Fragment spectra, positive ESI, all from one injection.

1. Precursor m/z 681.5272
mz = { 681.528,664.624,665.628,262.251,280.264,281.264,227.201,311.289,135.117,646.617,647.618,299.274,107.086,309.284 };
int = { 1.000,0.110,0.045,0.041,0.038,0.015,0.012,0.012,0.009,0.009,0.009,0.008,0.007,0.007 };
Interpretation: Low-mass fragments fit 135.117 C10H15+, 107.086 C8H11+. Retention time: 536 s.

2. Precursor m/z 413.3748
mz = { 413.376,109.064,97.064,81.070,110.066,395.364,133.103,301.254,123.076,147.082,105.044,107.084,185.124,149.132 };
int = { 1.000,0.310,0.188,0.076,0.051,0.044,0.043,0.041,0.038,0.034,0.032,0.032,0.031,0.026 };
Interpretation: Precursor loses H2O to 395.364. Tentative formulas, best first: C24H49N2O3+ (58% of fragment height). Top candidate: [M+H]+ of C24H48N2O3. Assuming C24H49N2O3+: peaks explained: 395.364 C24H47N2O2+, 149.132 C11H17+, 123.076 C3H11N2O3+, 109.064 C7H9O+, 105.044 C6H5N2+, 97.064 C6H9O+, 81.070 C6H9+. Retention time: 562 s.

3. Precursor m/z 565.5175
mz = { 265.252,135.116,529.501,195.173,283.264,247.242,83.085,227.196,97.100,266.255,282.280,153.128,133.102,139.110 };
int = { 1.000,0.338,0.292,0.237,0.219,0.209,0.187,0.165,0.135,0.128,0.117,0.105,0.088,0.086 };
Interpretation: Ion formula C36H69O4+; adduct and structure open. A better scan would help confirm this. Retention time: 604 s.
Annotated peaks: m/z 83.085 C6H11+; m/z 97.100 C7H13+; m/z 135.116 C10H15+; m/z 153.128 C10H17O+; m/z 195.173 C13H23O+; m/z 247.242 C18H31+; m/z 265.252 C18H33O+; m/z 283.264 C18H35O2+

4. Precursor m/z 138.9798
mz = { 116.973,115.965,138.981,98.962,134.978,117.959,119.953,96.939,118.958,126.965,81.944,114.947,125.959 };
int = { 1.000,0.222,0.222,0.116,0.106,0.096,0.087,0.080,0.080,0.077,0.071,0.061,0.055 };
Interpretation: Likely inorganic or metal-containing ion. Retention time: 766 s.

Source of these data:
Species: Homo sapiens
Acquired on: maXis
Study design: Fecal samples from American Gut Project participants, a subset chosen for high or low plant consumption.
Preparation in this study: Fecal samples extracted with ethanol; C18 reversed-phase UPLC on a Bruker maXis Impact, positive-mode LC-MS/MS.
Sample metadata: material: feces; method: C18 RP-UPLC, Bruker maXis Impact, positive mode; extract: ethanol
Project: AGP high/low plant consumption subset
MassIVE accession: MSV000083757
